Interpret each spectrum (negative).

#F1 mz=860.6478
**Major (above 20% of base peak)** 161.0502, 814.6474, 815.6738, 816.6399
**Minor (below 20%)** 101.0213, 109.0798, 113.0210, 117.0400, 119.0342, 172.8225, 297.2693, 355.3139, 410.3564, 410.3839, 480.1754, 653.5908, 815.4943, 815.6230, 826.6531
Tentative composition C47H90NO12-. Observed at 290 s. Collision energy 20.
Fragment ions: 815.6230 C46H87O11- (loss of CH3NO); 814.6474 C46H88NO10- (loss of CH2O2); 653.5908 C44H77O3-; 410.3839 C29H48N-; 119.0342 C4H7O4-

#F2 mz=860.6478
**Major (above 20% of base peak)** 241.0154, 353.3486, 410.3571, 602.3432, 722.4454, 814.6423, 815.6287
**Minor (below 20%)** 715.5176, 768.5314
Tentative composition C47H90NO12-. Observed at 290 s. Collision energy 20.
Fragment ions: 815.6287 C46H87O11- (loss of CH3NO); 814.6423 C46H88NO10- (loss of CH2O2)

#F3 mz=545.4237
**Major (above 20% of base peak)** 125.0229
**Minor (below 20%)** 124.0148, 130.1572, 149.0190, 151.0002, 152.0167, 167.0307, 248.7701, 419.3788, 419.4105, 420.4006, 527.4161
C34H57O5-; most likely C34H58O5 as [M-H]-. No structure assigned. Observed at 297 s. Collision energy 20.
Fragment ions: 419.3788 C24H51O5- (loss of C10H6); 125.0229 C6H5O3-
Chance of each structure for C34H58O5 [M-H]-: 48% 2,5,7-trihydroxy-2-pentacosyl-3H-chromen-4-one, CCCCCCCCCCCCCCCCCCCCCCCCCC1(O)CC(=O)c2c(O)cc(O)cc2O1; 52% something else

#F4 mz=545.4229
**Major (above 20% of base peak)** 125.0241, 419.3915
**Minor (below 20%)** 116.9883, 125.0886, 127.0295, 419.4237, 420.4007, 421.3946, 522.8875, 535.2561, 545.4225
Tentative composition C34H57O5-. Class: Benzopyrans. Observed at 299 s. Collision energy 20.
Fragment ions: 545.4225 C34H57O5- (precursor); 419.3915 C28H51O2- (loss of C6H6O3); 125.0241 C6H5O3-

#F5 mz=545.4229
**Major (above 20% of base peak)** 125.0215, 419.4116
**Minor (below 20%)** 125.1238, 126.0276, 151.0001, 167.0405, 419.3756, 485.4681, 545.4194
Tentative composition C34H57O5-. A better scan would help confirm this. Much of the strong signal is not assigned to this ion. Observed at 299 s. Collision energy 20.

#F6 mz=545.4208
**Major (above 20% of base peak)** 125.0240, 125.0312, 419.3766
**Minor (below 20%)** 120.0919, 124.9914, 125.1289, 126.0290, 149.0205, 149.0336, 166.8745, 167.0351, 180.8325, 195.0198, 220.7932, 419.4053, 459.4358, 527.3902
C34H57O5-; most likely C34H58O5 as [M-H]-. No structure assigned. A better scan would help confirm this. Observed at 300 s. Collision energy 20.
Fragment ions: 419.3766 C24H51O5- (loss of C10H6); 167.0351 C8H7O4-; 125.0240 C6H5O3-
Chance of each structure for C34H58O5 [M-H]-: 34% 2,5,7-trihydroxy-2-pentacosyl-3H-chromen-4-one, CCCCCCCCCCCCCCCCCCCCCCCCCC1(O)CC(=O)c2c(O)cc(O)cc2O1; 66% something else

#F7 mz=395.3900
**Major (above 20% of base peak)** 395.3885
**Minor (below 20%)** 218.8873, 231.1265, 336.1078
Tentative composition C26H51O2-. Observed at 314 s. Collision energy 20.

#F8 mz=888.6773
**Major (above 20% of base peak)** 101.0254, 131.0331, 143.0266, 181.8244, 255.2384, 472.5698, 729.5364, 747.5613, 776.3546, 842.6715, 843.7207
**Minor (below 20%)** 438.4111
Tentative composition C49H94NO12-. A better scan would help confirm this. Much of the strong signal is not assigned to this ion. Observed at 318 s. Collision energy 20.

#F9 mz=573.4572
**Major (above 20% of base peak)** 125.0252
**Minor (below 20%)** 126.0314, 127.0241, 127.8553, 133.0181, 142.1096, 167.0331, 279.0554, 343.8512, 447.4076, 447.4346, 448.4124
Likely 2-heptacosyl-2,5,7-trihydroxy-3H-chromen-4-one, CCCCCCCCCCCCCCCCCCCCCCCCCCCC1(O)CC(=O)c2c(O)cc(O)cc2O1 or a close isomer (C36H62O5, [M-H]-). Observed at 327 s. Collision energy 20.
Fragment ions: 447.4076 C26H55O5- (loss of C10H6); 125.0252 C6H5O3-
Chance of each structure for C36H62O5 [M-H]-: 70% 2-heptacosyl-2,5,7-trihydroxy-3H-chromen-4-one, CCCCCCCCCCCCCCCCCCCCCCCCCCCC1(O)CC(=O)c2c(O)cc(O)cc2O1; 30% something else

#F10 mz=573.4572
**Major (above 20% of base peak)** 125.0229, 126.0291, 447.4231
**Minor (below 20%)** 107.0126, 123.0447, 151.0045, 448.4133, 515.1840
Tentative composition C36H61O5-. Observed at 327 s. Collision energy 20.
Fragment ions: 447.4231 C30H55O2- (loss of C6H6O3); 125.0229 C6H5O3-

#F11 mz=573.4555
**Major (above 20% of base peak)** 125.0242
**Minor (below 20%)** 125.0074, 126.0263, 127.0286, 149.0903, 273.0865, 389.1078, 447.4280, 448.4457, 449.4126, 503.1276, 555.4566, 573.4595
[M-H]- of C36H62O5; a weak lead is 2-heptacosyl-2,5,7-trihydroxy-3H-chromen-4-one, CCCCCCCCCCCCCCCCCCCCCCCCCCCC1(O)CC(=O)c2c(O)cc(O)cc2O1 or something close to it. A better scan would help confirm this. Observed at 328 s. Collision energy 20.
Fragment ions: 573.4595 C36H61O5- (precursor); 449.4126 C33H53- (loss of C3H8O5); 125.0242 C6H5O3-
Chance of each structure for C36H62O5 [M-H]-: 60% 2-heptacosyl-2,5,7-trihydroxy-3H-chromen-4-one, CCCCCCCCCCCCCCCCCCCCCCCCCCCC1(O)CC(=O)c2c(O)cc(O)cc2O1; 40% something else

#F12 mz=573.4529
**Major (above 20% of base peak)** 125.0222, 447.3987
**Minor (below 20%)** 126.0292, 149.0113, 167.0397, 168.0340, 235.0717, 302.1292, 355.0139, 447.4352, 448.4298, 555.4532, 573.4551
Tentative composition C36H61O5-. Much of the strong signal is not assigned to this ion. Observed at 328 s. Collision energy 20.

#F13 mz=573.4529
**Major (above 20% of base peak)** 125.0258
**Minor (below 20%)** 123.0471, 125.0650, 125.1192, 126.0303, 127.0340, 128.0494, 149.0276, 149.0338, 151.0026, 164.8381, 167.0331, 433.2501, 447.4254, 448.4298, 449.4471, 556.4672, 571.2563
[M-H]- of C36H62O5; a weak lead is 2-heptacosyl-2,5,7-trihydroxy-3H-chromen-4-one, CCCCCCCCCCCCCCCCCCCCCCCCCCCC1(O)CC(=O)c2c(O)cc(O)cc2O1 or something close to it. Observed at 328 s. Collision energy 20.
Fragment ions: 447.4254 C30H55O2- (loss of C6H6O3); 125.0258 C6H5O3-
Chance of each structure for C36H62O5 [M-H]-: 64% 2-heptacosyl-2,5,7-trihydroxy-3H-chromen-4-one, CCCCCCCCCCCCCCCCCCCCCCCCCCCC1(O)CC(=O)c2c(O)cc(O)cc2O1; 36% something else

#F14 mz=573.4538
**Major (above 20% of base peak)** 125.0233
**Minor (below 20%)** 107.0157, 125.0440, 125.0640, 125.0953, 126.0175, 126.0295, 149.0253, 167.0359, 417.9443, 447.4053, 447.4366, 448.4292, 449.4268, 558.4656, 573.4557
[M-H]- of C36H62O5; a weak lead is 2-heptacosyl-2,5,7-trihydroxy-3H-chromen-4-one, CCCCCCCCCCCCCCCCCCCCCCCCCCCC1(O)CC(=O)c2c(O)cc(O)cc2O1 or something close to it. Observed at 329 s. Collision energy 20.
Fragment ions: 573.4557 C36H61O5- (precursor); 149.0253 C8H5O3-; 125.0440 C3H9O5-; 125.0233 C6H5O3-
Chance of each structure for C36H62O5 [M-H]-: 70% 2-heptacosyl-2,5,7-trihydroxy-3H-chromen-4-one, CCCCCCCCCCCCCCCCCCCCCCCCCCCC1(O)CC(=O)c2c(O)cc(O)cc2O1; 30% something else

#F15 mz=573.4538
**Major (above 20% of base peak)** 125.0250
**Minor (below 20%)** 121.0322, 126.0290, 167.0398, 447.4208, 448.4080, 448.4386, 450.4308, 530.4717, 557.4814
[M-H]- of C36H62O5; a weak lead is 2-heptacosyl-2,5,7-trihydroxy-3H-chromen-4-one, CCCCCCCCCCCCCCCCCCCCCCCCCCCC1(O)CC(=O)c2c(O)cc(O)cc2O1 or something close to it. Observed at 329 s. Collision energy 20.
Fragment ions: 447.4208 C30H55O2- (loss of C6H6O3); 125.0250 C6H5O3-
Chance of each structure for C36H62O5 [M-H]-: 66% 2-heptacosyl-2,5,7-trihydroxy-3H-chromen-4-one, CCCCCCCCCCCCCCCCCCCCCCCCCCCC1(O)CC(=O)c2c(O)cc(O)cc2O1; 34% something else

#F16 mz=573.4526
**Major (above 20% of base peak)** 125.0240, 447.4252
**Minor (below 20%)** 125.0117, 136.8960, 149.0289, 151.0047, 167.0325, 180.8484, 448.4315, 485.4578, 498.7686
Tentative composition C36H61O5-. A better scan would help confirm this. Observed at 329 s. Collision energy 20.
Fragment ions: 447.4252 C30H55O2- (loss of C6H6O3); 125.0240 C6H5O3-

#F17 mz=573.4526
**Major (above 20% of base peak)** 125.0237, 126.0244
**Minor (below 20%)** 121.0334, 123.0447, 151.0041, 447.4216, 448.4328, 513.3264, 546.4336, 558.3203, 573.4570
[M-H]- of C36H62O5; a weak lead is 2-heptacosyl-2,5,7-trihydroxy-3H-chromen-4-one, CCCCCCCCCCCCCCCCCCCCCCCCCCCC1(O)CC(=O)c2c(O)cc(O)cc2O1 or something close to it. Observed at 329 s. Collision energy 20.
Fragment ions: 573.4570 C36H61O5- (precursor); 447.4216 C30H55O2- (loss of C6H6O3); 125.0237 C6H5O3-; 123.0447 C7H7O2-
Chance of each structure for C36H62O5 [M-H]-: 65% 2-heptacosyl-2,5,7-trihydroxy-3H-chromen-4-one, CCCCCCCCCCCCCCCCCCCCCCCCCCCC1(O)CC(=O)c2c(O)cc(O)cc2O1; 35% something else

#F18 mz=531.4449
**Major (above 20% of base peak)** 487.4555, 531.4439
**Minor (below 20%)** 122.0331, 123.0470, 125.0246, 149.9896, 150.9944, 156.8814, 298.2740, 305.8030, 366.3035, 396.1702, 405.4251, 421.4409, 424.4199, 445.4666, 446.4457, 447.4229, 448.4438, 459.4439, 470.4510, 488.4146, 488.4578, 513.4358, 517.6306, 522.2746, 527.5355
C34H59O4-; most likely C34H60O4 as [M-H]-. No structure assigned. Class: Organooxygen compounds. Observed at 332 s. Collision energy 20.
Fragment ions: 531.4439 C34H59O4- (precursor); 513.4358 C34H57O3- (loss of H2O); 487.4555 C33H59O2- (loss of CO2); 447.4229 C30H55O2- (loss of C4H4O2); 125.0246 C6H5O3-
Chance of each structure for C34H60O4 [M-H]-: 11% CCCCCCCCCCCCCCCCCCCCCCCCCCCC(=O)c1c(O)cc(O)cc1O (in silico); 89% something else

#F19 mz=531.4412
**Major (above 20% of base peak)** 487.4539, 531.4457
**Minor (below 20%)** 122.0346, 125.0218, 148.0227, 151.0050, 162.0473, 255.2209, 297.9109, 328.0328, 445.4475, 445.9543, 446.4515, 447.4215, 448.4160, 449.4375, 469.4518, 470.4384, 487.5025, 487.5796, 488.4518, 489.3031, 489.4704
C34H59O4-; most likely C34H60O4 as [M-H]-. No structure assigned. Class: Organooxygen compounds. Observed at 333 s. Collision energy 20.
Fragment ions: 531.4457 C34H59O4- (precursor); 487.4539 C33H59O2- (loss of CO2); 447.4215 C30H55O2- (loss of C4H4O2)
Chance of each structure for C34H60O4 [M-H]-: 11% CCCCCCCCCCCCCCCCCCCCCCCCCCCC(=O)c1c(O)cc(O)cc1O (in silico); 89% something else

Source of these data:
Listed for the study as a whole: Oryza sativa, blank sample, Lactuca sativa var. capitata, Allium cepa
Mass spectrometer: Waters Xevo G2 Q-Tof
Run details: organism: Diospyros kaki; tissue: pericarp
Dataset: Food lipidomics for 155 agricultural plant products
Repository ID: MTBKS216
